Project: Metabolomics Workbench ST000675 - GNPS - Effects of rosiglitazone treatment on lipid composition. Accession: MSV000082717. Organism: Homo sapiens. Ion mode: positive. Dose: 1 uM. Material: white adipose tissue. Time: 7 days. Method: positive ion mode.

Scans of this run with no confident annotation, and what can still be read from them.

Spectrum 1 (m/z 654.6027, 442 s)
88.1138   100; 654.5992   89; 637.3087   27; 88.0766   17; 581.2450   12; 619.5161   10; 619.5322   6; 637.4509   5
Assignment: Ion formula probably C40H80NO5+. This scan alone may not settle the call.

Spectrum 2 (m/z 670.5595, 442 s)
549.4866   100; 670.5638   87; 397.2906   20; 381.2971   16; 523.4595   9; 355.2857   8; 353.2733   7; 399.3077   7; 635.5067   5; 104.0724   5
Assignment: Ion formula probably C39H76NO7+.
Peak formulas, by exact mass: 670.5638 = C39H76NO7+ (precursor); 549.4866 = C35H65O4+; 399.3077 = C23H43O5+; 381.2971 = C23H41O4+; 355.2857 = C21H39O4+

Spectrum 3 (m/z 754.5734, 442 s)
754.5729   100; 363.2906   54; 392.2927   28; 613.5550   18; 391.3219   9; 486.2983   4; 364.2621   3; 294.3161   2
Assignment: A weak lead: PE O-38:4, C43H80NO7P, [M+H]+. Estimated probability 0.60.
Peak formulas, by exact mass: 754.5729 = C43H81NO7P+ (precursor); 613.5550 = C41H73O3+; 486.2983 = C25H45NO6P+; 391.3219 = C25H43O3+; 363.2906 = C23H39O3+; 294.3161 = C20H40N+

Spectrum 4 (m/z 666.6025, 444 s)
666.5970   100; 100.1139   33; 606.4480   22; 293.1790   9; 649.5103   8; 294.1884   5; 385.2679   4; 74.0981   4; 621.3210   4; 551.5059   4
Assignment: Ion formula probably C41H80NO5+.

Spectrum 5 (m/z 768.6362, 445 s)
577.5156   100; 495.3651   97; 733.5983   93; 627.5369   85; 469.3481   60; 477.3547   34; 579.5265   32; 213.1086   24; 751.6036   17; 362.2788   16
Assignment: Ion formula probably C45H86NO8+.
Peak formulas, by exact mass: 751.6036 = C45H83O8+ (NH3 lost); 733.5983 = C45H81O7+ (H2O + NH3 lost); 577.5156 = C37H69O4+; 495.3651 = C29H51O6+; 362.2788 = C23H38O3+•

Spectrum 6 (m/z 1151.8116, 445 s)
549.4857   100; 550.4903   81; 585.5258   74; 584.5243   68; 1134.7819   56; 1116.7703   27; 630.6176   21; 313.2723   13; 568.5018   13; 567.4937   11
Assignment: Composition C60H115N2O18+; not identified further. Another ion of the same compound would help confirm this. Some main peaks are unassigned, so the spectrum may be mixed.

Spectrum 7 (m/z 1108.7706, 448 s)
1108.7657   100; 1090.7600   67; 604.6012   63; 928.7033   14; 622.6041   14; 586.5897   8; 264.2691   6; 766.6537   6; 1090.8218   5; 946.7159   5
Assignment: Ion C58H110NO18+, likely [M+H]+ of C58H109NO18; structure open. Likely class: Sphingolipids. Estimated probability 0.98.
Chance of each structure for C58H109NO18 [M+H]+: CCCCCCCCCCCCCC=CC(O)C(COC1OC(COC2OC(CO)C(OC3OC(CO)C(O)C(O)C3O)C(O)C2O)C(O)C(O)C1O)NC(=O)CCCCCCCCCCCCCCCCCCCCC, p=0.14; CCCCCCCCCCCCCC=CC(O)C(COC1OC(CO)C(OC2OC(CO)C(OC3OC(CO)C(O)C(O)C3O)C(O)C2O)C(O)C1O)NC(=O)CCCCCCCCCCCCCCCCCCCCC, p=0.09; CCCCCCCCCCCCCCCCCCCCCCCCCCCCCCCCCC=CC(O)C(COC1OC(CO)C(OC2OC(CO)C(OC3OC(CO)C(O)C(O)C3O)C(O)C2O)C(O)C1O)NC(C)=O, p=0.05; iGb3Cer d18:1/22:0, CCCCCCCCCCCCCC=CC(O)C(COC1OC(CO)C(OC2OC(CO)C(O)C(OC3OC(CO)C(O)C(O)C3O)C2O)C(O)C1O)NC(=O)CCCCCCCCCCCCCCCCCCCCC, p=0.04; other, p=0.68
Peak formulas, by exact mass: 1108.7657 = C58H110NO18+ (precursor); 1090.7600 = C58H108NO17+ (H2O lost); 946.7159 = C52H100NO13+; 928.7033 = C52H98NO12+; 766.6537 = C46H88NO7+; 622.6041 = C44H78O+•; 264.2691 = C18H34N+

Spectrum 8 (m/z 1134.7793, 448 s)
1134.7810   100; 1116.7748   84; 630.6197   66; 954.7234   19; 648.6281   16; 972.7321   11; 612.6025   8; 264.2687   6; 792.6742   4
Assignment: Ion C60H112NO18+, likely [M+H]+ of C60H111NO18; structure open. Likely class: Sphingolipids. Estimated probability 0.98.
Chance of each structure for C60H111NO18 [M+H]+: CCCCCCCCCC=CCCC=CC(O)C(COC1OC(CO)C(OC2OC(CO)C(OC3OC(CO)C(O)C(O)C3O)C(O)C2O)C(O)C1O)NC(=O)CCCCCCCCCCCCCCCCCCCCCCC, p=0.13; CCCCCCCCCCCCCCCCCCCCCCCCCCCCCC=CCCC=CC(O)C(COC1OC(CO)C(OC2OC(CO)C(OC3OC(CO)C(O)C(O)C3O)C(O)C2O)C(O)C1O)NC(=O)CCC, p=0.09; CCCC=CCCC=CC(O)C(COC1OC(CO)C(OC2OC(CO)C(OC3OC(CO)C(O)C(O)C3O)C(O)C2O)C(O)C1O)NC(=O)CCCCCCCCCCCCCCCCCCCCCCCCCCCCC, p=0.05; iGb3Cer d18:1/24:1, CCCCCCCCC=CCCCCCCCCCCCCCC(=O)NC(COC1OC(CO)C(OC2OC(CO)C(O)C(OC3OC(CO)C(O)C(O)C3O)C2O)C(O)C1O)C(O)C=CCCCCCCCCCCCCC, p=0.04; CCCCCCCCCCCCCCCCCCCCCCCCCCCCC=CCCC=CC(O)C(COC1OC(CO)C(OC2OC(CO)C(OC3OC(CO)C(O)C(O)C3O)C(O)C2O)C(O)C1O)NC(=O)CCCC, p=0.04; other, p=0.65
Peak formulas, by exact mass: 1134.7810 = C60H112NO18+ (precursor); 1116.7748 = C60H110NO17+ (H2O lost); 972.7321 = C54H102NO13+; 954.7234 = C54H100NO12+; 792.6742 = C48H90NO7+; 648.6281 = C42H82NO3+; 630.6197 = C42H80NO2+; 264.2687 = C18H34N+

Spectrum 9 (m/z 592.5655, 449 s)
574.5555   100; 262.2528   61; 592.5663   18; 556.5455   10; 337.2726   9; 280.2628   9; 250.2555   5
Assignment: A weak lead: Cer 38:2;O2, C38H73NO3, [M+H]+. Estimated probability 0.59.
Peak formulas, by exact mass: 592.5663 = C38H74NO3+ (precursor); 574.5555 = C38H72NO2+ (H2O lost); 556.5455 = C38H70NO+ (2 H2O lost); 337.2726 = C21H37O3+; 280.2628 = C18H34NO+; 262.2528 = C18H32N+

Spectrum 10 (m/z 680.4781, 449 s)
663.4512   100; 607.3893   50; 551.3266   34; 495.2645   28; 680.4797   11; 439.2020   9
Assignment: Tentatively Tris(2,4-di-tert-butylphenyl)phosphate, CC(C)(C)c1ccc(OP(=O)(Oc2ccc(C(C)(C)C)cc2C(C)(C)C)Oc2ccc(C(C)(C)C)cc2C(C)(C)C)c(C(C)(C)C)c1 (C42H63O4P, [M+NH4]+). Likely class: Organic phosphoric acids and derivatives. Estimated probability 0.65.
Chance of each structure for C42H63O4P [M+NH4]+: Tris(2,4-di-tert-butylphenyl)phosphate, CC(C)(C)c1ccc(OP(=O)(Oc2ccc(C(C)(C)C)cc2C(C)(C)C)Oc2ccc(C(C)(C)C)cc2C(C)(C)C)c(C(C)(C)C)c1, p=0.65; tris(3,5-ditert-butylphenyl) phosphate, CC(C)(C)c1cc(OP(=O)(Oc2cc(C(C)(C)C)cc(C(C)(C)C)c2)Oc2cc(C(C)(C)C)cc(C(C)(C)C)c2)cc(C(C)(C)C)c1, p=0.04; other, p=0.31
Peak formulas, by exact mass: 680.4797 = C42H67NO4P+ (precursor); 663.4512 = C42H64O4P+ (NH3 lost); 607.3893 = C38H56O4P+ (C4H11N lost); 551.3266 = C34H48O4P+; 495.2645 = C30H40O4P+; 439.2020 = C26H32O4P+

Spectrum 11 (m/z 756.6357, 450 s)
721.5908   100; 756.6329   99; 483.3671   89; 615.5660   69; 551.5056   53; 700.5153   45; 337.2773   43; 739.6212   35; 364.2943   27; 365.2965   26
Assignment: Ion formula probably C44H86NO8+. This scan alone may not settle the call.

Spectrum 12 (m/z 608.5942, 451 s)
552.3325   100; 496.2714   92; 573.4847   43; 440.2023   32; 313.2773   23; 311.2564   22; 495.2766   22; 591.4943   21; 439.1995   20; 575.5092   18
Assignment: Ion formula probably C39H78NO3+. Some main peaks are unassigned, so the spectrum may be mixed.

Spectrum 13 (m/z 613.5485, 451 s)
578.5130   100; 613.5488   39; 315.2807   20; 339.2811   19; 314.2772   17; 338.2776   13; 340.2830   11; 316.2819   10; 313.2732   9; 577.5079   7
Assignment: Ion formula probably C36H73N2O5+. Estimated probability 0.59.
Peak formulas, by exact mass: 613.5488 = C36H73N2O5+ (precursor); 578.5130 = C36H68NO4+ (H2O + NH3 lost); 340.2830 = C20H38NO3+; 315.2807 = C21H35N2+; 313.2732 = C19H37O3+

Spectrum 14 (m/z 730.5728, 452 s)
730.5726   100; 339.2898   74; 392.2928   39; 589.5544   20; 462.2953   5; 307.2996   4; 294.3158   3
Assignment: A weak lead: PE O-36:2, C41H80NO7P, [M+H]+. Estimated probability 0.55.
Peak formulas, by exact mass: 730.5726 = C41H81NO7P+ (precursor); 589.5544 = C39H73O3+; 462.2953 = C23H45NO6P+; 339.2898 = C21H39O3+; 307.2996 = C21H39O+; 294.3158 = C20H40N+

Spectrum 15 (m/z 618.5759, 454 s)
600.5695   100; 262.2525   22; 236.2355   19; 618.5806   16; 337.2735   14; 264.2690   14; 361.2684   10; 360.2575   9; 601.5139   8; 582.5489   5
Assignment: Ranked ion formulas (unconfirmed): C40H76NO3+ 0.14. Precursor loses H2O to 600.5695.

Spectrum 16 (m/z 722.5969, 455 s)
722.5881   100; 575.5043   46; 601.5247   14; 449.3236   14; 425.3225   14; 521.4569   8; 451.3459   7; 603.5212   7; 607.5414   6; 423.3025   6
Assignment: Ion formula probably C43H80NO7+. Estimated probability 0.81.
Peak formulas, by exact mass: 722.5881 = C43H80NO7+ (precursor); 607.5414 = C42H71O2+; 603.5212 = C35H71O7+; 575.5043 = C37H67O4+; 521.4569 = C33H61O4+; 449.3236 = C27H45O5+

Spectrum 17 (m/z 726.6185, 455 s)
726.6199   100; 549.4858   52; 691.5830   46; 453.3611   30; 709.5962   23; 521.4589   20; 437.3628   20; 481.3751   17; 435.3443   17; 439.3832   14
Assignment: Precursor loses NH3 to 709.5962, H2O + NH3 to 691.5830.

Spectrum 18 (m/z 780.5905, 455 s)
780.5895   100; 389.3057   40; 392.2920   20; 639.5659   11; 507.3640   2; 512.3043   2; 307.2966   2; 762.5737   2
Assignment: A weak lead: PE O-40:5, C45H82NO7P, [M+H]+. Estimated probability 0.52.
Peak formulas, by exact mass: 780.5895 = C45H83NO7P+ (precursor); 389.3057 = C25H41O3+

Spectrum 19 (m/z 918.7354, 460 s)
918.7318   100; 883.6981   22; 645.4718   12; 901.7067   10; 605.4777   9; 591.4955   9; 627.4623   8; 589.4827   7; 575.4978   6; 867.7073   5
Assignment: Ion formula probably C55H100NO9+.
Peak formulas, by exact mass: 918.7318 = C55H100NO9+ (precursor); 901.7067 = C55H97O9+ (NH3 lost); 883.6981 = C55H95O8+ (H2O + NH3 lost); 645.4718 = C39H65O7+; 605.4777 = C37H65O6+; 591.4955 = C37H67O5+; 589.4827 = C37H65O5+

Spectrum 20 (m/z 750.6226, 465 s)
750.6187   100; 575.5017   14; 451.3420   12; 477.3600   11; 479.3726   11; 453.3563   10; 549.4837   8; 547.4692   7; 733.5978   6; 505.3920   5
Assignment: Ion formula probably C45H84NO7+. Estimated probability 0.52.
Peak formulas, by exact mass: 750.6187 = C45H84NO7+ (precursor); 733.5978 = C45H81O7+ (NH3 lost); 575.5017 = C37H67O4+; 549.4837 = C35H65O4+; 547.4692 = C35H63O4+; 505.3920 = C31H53O5+; 479.3726 = C29H51O5+; 477.3600 = C29H49O5+; 453.3563 = C27H49O5+; 451.3420 = C27H47O5+

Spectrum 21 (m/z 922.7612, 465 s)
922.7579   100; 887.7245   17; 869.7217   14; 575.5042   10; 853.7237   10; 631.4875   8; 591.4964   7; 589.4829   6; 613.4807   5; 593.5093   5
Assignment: Precursor loses H2O + NH3 to 887.7245.

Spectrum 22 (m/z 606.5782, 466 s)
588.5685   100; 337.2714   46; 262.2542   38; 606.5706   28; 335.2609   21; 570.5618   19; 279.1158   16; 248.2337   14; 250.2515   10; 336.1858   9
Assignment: A weak lead: Cer 39:2;O2, C39H75NO3, [M+H]+. Estimated probability 0.51.
Peak formulas, by exact mass: 588.5685 = C39H74NO2+ (H2O lost); 570.5618 = C39H72NO+ (2 H2O lost); 337.2714 = C21H37O3+; 262.2542 = C18H32N+; 250.2515 = C17H32N+

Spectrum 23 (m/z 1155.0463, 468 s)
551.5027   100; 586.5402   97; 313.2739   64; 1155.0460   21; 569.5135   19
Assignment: Composition C70H140NO10+; not identified further. Another ion of the same compound would help confirm this. Some main peaks are unassigned, so the spectrum may be mixed.

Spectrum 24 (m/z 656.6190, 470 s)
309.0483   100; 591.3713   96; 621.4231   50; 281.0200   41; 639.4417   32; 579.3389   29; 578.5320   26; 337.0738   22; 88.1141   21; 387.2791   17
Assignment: Ion formula probably C40H82NO5+. This scan alone may not settle the call.

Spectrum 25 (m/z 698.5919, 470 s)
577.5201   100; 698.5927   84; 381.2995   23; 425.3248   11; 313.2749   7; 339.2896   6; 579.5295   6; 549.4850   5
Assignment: Ion formula probably C41H80NO7+.
Peak formulas, by exact mass: 698.5927 = C41H80NO7+ (precursor); 577.5201 = C37H69O4+; 549.4850 = C35H65O4+; 425.3248 = C25H45O5+; 381.2995 = C23H41O4+; 339.2896 = C21H39O3+; 313.2749 = C19H37O3+

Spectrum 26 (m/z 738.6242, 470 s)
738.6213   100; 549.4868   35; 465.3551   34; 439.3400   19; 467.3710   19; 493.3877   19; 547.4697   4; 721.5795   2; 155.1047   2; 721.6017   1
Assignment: Ion formula probably C44H84NO7+.
Peak formulas, by exact mass: 738.6213 = C44H84NO7+ (precursor); 721.6017 = C44H81O7+ (NH3 lost); 549.4868 = C35H65O4+; 547.4697 = C35H63O4+; 493.3877 = C30H53O5+; 467.3710 = C28H51O5+; 465.3551 = C28H49O5+; 439.3400 = C26H47O5+

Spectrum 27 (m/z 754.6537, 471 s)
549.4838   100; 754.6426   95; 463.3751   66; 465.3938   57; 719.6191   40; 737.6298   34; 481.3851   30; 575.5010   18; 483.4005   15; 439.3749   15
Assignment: Precursor loses NH3 to 737.6298, H2O + NH3 to 719.6191.

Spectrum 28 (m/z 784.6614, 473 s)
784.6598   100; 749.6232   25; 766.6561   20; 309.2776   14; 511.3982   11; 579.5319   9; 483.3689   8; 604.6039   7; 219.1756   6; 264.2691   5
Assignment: Composition C46H90NO8+; not identified further. Estimated probability 0.95.
Peak formulas, by exact mass: 784.6598 = C46H90NO8+ (precursor); 766.6561 = C46H88NO7+ (H2O lost); 604.6039 = C40H78NO2+; 579.5319 = C37H71O4+; 511.3982 = C30H55O6+; 483.3689 = C28H51O6+; 309.2776 = C20H37O2+; 264.2691 = C18H34N+; 219.1756 = C15H23O+

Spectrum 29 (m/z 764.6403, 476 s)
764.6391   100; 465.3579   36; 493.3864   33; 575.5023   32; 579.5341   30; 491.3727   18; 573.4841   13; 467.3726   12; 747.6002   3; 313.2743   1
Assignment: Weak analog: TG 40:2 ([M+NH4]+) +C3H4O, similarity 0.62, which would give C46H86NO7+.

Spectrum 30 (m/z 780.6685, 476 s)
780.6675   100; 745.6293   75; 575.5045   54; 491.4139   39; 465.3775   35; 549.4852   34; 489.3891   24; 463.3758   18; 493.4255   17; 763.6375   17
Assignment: Ion formula probably C47H90NO7+. Likely class: Glycerolipids. This scan alone may not settle the call. Estimated probability 0.85.
Peak formulas, by exact mass: 780.6675 = C47H90NO7+ (precursor); 745.6293 = C47H85O6+ (H2O + NH3 lost); 575.5045 = C37H67O4+; 549.4852 = C35H65O4+; 493.4255 = C31H57O4+; 465.3775 = C25H53O7+; 463.3758 = C29H51O4+

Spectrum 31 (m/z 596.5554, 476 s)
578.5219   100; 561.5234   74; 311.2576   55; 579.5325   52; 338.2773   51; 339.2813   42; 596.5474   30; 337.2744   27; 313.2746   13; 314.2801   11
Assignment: Composition C37H74NO4+; not identified further.

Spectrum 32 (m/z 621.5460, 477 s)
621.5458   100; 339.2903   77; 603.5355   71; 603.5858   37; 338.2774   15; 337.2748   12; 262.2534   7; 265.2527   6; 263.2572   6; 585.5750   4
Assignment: Ion formula probably C39H73O5+. Another ion of the same compound would help confirm this. Estimated probability 0.72.
Peak formulas, by exact mass: 621.5458 = C39H73O5+ (precursor); 603.5355 = C39H71O4+ (H2O lost); 339.2903 = C21H39O3+; 337.2748 = C21H37O3+; 265.2527 = C18H33O+

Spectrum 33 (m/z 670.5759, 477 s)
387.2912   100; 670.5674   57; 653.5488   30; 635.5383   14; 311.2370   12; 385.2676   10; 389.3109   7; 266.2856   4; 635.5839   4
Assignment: Precursor loses NH3 to 653.5488, H2O + NH3 to 635.5383.

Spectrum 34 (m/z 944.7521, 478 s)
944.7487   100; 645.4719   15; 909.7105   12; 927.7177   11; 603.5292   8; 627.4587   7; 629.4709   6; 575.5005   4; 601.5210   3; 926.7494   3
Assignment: Ion formula probably C57H102NO9+. Estimated probability 0.70.
Peak formulas, by exact mass: 944.7487 = C57H102NO9+ (precursor); 926.7494 = C57H100NO8+ (H2O lost); 645.4719 = C39H65O7+; 627.4587 = C39H63O6+; 601.5210 = C39H69O4+; 575.5005 = C37H67O4+
